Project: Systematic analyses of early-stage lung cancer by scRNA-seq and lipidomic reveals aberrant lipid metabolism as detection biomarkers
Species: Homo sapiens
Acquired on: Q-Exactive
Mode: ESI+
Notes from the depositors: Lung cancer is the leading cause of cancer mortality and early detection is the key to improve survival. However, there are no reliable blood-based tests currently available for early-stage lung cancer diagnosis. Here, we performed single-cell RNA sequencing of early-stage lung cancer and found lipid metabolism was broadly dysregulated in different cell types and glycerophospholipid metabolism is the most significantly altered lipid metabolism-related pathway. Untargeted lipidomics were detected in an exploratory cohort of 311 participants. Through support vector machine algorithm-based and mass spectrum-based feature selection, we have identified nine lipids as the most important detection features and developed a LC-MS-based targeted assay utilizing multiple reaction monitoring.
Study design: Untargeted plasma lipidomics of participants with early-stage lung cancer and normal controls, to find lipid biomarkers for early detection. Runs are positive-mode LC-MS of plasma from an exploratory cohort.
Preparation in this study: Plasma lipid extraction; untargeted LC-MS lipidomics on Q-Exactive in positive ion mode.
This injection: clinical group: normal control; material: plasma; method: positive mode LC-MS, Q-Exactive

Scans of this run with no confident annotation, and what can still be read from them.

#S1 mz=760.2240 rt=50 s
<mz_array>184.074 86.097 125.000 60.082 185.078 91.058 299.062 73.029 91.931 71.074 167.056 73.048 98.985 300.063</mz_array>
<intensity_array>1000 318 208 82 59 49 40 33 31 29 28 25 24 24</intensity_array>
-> By mass alone: 86.097 C5H12N+, 60.082 C3H10N+.

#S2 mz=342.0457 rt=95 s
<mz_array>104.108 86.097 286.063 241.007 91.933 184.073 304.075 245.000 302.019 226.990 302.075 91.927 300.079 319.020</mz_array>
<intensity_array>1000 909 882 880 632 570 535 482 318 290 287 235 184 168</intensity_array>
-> By mass alone: 104.108 C5H14NO+, 86.097 C5H12N+. Possible markers: 104.108 (choline).

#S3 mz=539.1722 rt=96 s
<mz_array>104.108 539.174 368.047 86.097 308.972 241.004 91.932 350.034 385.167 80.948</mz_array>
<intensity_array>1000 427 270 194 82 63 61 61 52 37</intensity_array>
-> By mass alone: 104.108 C5H14NO+, 86.097 C5H12N+. Possible markers: 104.108 (choline), 86.097 (leucine or isoleucine immonium).

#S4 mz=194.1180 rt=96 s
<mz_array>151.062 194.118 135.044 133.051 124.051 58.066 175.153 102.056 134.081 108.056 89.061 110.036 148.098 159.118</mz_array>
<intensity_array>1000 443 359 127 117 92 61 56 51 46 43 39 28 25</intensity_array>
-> Best ion formula, uncertain: C11H16NO2+.

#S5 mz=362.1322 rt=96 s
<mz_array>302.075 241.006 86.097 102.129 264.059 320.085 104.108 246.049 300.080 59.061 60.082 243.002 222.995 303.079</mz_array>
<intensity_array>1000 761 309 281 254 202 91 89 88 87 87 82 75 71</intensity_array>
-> Precursor loses C3H6 to 320.085. By mass alone: 104.108 C5H14NO+, 102.129 C6H16N+, 86.097 C5H12N+, 60.082 C3H10N+, 59.061 C2H7N2+. Possible markers: 86.097 (leucine or isoleucine immonium).

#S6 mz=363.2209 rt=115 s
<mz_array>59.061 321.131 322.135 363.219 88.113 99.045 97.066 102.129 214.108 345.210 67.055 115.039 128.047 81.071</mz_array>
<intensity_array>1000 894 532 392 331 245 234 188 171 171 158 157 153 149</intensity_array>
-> By mass alone: 115.039 C5H7O3+, 102.129 C6H16N+, 88.113 C5H14N+, 81.071 C6H9+, 67.055 C5H7+, 59.061 C2H7N2+.

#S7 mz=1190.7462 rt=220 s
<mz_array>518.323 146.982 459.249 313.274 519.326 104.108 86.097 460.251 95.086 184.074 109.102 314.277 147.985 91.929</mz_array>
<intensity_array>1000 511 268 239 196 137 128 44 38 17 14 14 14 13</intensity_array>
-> By mass alone: 104.108 C5H14NO+, 86.097 C5H12N+.

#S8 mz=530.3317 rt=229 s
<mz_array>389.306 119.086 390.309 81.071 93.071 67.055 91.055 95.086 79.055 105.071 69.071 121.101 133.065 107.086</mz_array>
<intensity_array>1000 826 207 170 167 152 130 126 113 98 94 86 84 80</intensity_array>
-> By mass alone: 119.086 C9H11+, 107.086 C8H11+, 105.071 C8H9+, 95.086 C7H11+, 93.071 C7H9+, 91.055 C7H7+, 81.071 C6H9+, 79.055 C6H7+, 69.071 C5H9+, 67.055 C5H7+. Ranked ion formulas (unconfirmed): C27H48NO9+ 0.50; C31H48NO4S+ 0.29.

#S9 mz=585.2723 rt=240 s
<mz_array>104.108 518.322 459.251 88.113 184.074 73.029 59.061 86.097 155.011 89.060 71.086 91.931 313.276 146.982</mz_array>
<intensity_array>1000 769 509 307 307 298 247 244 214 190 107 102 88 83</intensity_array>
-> By mass alone: 104.108 C5H14NO+, 89.060 C4H9O2+, 88.113 C5H14N+, 86.097 C5H12N+, 73.029 C3H5O2+, 71.086 C5H11+, 59.061 C2H7N2+. Possible markers: 104.108 (choline), 89.060 (polyethylene glycol unit).

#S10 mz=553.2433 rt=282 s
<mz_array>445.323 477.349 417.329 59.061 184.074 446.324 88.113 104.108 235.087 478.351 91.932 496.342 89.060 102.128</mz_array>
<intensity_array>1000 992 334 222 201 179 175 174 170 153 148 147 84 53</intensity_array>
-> By mass alone: 104.108 C5H14NO+, 102.128 C6H16N+, 89.060 C4H9O2+, 88.113 C5H14N+, 59.061 C2H7N2+. Possible markers: 104.108 (choline).

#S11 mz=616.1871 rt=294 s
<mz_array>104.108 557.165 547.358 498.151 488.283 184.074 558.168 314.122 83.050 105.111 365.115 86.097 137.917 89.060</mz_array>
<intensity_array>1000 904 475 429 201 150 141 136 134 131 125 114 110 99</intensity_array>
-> By mass alone: 104.108 C5H14NO+, 89.060 C4H9O2+, 86.097 C5H12N+. Possible markers: 104.108 (choline).

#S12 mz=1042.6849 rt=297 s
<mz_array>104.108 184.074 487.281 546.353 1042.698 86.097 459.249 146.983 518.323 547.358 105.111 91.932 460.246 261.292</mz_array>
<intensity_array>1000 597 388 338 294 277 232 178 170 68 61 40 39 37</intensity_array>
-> By mass alone: 104.108 C5H14NO+, 86.097 C5H12N+. Possible markers: 104.108 (choline).

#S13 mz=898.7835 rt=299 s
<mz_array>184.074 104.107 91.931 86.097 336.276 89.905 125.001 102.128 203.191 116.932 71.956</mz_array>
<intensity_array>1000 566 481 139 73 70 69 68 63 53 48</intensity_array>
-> By mass alone: 104.107 C5H14NO+, 102.128 C6H16N+, 86.097 C5H12N+. Possible markers: 104.107 (choline).

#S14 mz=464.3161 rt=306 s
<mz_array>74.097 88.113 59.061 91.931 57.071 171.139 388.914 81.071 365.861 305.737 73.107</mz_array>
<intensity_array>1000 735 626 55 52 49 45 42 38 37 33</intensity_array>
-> By mass alone: 88.113 C5H14N+, 74.097 C4H12N+, 59.061 C2H7N2+, 57.071 C4H9+.

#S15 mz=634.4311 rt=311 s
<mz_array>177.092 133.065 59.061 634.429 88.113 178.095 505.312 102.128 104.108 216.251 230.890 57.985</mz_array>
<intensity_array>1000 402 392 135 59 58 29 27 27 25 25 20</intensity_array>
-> By mass alone: 88.113 C5H14N+, 59.061 C2H7N2+.
